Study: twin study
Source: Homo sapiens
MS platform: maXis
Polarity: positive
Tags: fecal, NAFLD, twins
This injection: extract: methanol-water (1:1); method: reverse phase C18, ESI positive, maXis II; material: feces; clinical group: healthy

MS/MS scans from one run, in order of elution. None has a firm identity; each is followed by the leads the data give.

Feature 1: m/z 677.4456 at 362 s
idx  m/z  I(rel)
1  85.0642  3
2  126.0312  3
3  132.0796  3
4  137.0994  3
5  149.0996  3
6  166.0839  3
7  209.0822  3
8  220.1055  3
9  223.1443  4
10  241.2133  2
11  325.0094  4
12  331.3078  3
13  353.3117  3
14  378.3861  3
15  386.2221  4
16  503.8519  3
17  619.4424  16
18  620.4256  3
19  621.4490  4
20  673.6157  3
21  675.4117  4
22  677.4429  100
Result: By mass alone: 132.0796 C9H10N+, 85.0642 C5H9O+.

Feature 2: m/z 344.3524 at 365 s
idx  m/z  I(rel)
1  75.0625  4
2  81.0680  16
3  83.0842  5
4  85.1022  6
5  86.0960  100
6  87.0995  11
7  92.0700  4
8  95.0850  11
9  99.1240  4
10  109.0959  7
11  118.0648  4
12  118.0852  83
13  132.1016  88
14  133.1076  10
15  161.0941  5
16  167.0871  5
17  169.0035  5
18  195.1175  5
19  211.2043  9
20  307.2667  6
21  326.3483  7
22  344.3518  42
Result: Ranked ion formulas (unconfirmed): C21H46NO2+ (47% of fragment height). Top candidate: [M+H]+ of C21H45NO2. Assuming C21H46NO2+: fragment formulas: 132.1016 C6H14NO2+, 86.0960 C5H12N+.

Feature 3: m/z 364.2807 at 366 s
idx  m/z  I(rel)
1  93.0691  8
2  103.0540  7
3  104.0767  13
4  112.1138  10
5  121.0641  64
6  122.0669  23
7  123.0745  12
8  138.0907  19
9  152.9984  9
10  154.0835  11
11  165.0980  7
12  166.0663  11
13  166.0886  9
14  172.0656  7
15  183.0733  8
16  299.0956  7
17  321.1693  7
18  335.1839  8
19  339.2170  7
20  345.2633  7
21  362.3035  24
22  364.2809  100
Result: Ion formula C20H39NNaO3+; adduct and structure open. Another ion of the same compound would help confirm this.

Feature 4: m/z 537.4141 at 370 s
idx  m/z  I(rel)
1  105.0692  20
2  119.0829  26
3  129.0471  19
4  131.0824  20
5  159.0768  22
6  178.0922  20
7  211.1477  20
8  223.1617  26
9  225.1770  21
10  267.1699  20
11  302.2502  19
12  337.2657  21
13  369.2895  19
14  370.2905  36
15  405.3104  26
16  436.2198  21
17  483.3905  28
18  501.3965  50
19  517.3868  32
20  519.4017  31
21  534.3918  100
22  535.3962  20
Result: Mass differences fit H2O to 519.4017. By mass alone: 105.0692 C8H9+.

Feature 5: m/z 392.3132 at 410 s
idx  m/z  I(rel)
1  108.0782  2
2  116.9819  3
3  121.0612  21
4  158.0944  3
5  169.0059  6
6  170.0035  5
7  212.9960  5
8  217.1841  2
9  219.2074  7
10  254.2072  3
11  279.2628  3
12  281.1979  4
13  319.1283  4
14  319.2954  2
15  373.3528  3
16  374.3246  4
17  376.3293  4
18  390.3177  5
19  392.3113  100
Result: Ion formula C22H43NNaO3+; adduct and structure open. Another ion of the same compound would help confirm this.

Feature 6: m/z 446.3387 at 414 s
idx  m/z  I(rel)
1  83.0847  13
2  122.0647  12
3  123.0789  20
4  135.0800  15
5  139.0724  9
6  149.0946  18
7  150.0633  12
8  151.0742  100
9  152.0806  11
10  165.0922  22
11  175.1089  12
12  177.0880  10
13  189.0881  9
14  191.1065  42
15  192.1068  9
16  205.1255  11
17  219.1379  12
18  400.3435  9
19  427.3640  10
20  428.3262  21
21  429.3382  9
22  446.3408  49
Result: Mass differences fit H2O to 428.3262. By mass alone: 152.0806 C7H10N3O+, 135.0800 C9H11O+, 83.0847 C6H11+.

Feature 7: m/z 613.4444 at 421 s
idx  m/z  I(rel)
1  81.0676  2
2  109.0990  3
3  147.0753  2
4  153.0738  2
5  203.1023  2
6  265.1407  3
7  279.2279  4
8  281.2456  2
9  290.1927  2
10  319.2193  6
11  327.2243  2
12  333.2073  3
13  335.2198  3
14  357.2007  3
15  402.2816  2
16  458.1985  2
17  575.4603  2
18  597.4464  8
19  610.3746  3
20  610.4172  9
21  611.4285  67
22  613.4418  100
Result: Best ion formula, uncertain: C38H61O6+.

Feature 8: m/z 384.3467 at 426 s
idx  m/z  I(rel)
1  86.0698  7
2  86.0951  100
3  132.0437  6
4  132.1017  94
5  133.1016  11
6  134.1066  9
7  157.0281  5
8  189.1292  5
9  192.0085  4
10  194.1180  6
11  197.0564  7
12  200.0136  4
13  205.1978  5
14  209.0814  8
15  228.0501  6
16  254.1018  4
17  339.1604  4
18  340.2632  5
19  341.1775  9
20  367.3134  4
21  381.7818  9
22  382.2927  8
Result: C23H46NO3+; most likely C23H45NO3 as [M+H]+. No structure assigned. Class: Carboxylic acids and derivatives. (p = 0.83)

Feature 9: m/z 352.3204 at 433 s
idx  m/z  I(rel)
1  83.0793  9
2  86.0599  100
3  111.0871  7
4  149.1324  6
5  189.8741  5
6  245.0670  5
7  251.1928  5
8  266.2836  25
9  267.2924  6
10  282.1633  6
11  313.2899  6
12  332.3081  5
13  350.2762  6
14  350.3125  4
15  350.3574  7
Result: Assigned ions: 149.1324 C11H17+, 86.0599 C4H8NO+. Best ion formula, uncertain: C22H42NO2+. (p = 0.90)

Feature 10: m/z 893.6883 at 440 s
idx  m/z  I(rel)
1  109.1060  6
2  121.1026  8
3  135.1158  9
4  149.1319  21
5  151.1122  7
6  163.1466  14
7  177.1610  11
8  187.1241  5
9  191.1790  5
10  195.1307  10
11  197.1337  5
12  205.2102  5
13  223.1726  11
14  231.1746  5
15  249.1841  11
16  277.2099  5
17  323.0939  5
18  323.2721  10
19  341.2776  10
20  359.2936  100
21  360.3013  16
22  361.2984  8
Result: By mass alone: 163.1466 C12H19+, 149.1319 C11H17+, 135.1158 C10H15+.

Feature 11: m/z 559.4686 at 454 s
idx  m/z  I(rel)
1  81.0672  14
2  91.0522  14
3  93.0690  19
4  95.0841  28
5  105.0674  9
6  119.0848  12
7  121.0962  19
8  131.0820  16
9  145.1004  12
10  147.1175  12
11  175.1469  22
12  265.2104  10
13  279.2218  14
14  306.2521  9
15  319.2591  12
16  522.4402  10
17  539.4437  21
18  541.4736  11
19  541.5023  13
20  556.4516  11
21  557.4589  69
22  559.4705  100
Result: By mass alone: 145.1004 C11H13+, 121.0962 C4H13N2O2+, 93.0690 C7H9+.

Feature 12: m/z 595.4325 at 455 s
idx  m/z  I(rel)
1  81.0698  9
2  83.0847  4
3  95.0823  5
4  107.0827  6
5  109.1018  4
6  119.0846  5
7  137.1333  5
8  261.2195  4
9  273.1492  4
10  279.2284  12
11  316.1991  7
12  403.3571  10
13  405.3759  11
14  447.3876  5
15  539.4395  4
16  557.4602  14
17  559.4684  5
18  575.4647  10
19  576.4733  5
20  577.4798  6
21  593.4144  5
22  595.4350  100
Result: By mass alone: 119.0846 C9H11+, 83.0847 C6H11+, 81.0698 C6H9+.

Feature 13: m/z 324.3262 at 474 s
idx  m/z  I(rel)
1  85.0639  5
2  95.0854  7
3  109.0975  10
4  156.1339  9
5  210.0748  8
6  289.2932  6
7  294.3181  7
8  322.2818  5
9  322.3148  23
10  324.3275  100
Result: By mass alone: 95.0854 C7H11+, 85.0639 C5H9O+.

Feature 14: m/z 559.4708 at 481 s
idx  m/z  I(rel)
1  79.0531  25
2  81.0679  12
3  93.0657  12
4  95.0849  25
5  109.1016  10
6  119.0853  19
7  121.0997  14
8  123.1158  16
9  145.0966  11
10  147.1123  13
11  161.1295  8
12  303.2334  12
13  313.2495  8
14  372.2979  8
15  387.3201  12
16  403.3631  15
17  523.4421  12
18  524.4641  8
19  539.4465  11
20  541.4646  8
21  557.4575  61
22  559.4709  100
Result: By mass alone: 123.1158 C9H15+, 119.0853 C9H11+, 95.0849 C7H11+.

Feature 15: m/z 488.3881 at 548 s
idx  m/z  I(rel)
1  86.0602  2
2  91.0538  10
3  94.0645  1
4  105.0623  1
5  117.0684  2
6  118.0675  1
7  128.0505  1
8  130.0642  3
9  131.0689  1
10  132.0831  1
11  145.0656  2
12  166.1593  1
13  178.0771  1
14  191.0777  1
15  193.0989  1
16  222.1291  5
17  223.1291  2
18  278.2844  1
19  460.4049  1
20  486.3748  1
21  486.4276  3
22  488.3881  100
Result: By mass alone: 130.0642 C9H8N+, 94.0645 C6H8N+, 91.0538 C7H7+.

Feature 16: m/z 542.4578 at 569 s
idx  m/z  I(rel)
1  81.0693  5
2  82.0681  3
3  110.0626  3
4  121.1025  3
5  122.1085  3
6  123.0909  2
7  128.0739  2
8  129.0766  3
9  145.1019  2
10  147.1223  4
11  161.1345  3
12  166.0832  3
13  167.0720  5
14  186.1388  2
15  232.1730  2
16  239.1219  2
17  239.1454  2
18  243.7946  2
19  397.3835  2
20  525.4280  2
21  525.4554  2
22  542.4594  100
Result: Mass differences fit NH3 to 525.4280. By mass alone: 123.0909 C7H11N2+, 81.0693 C6H9+.
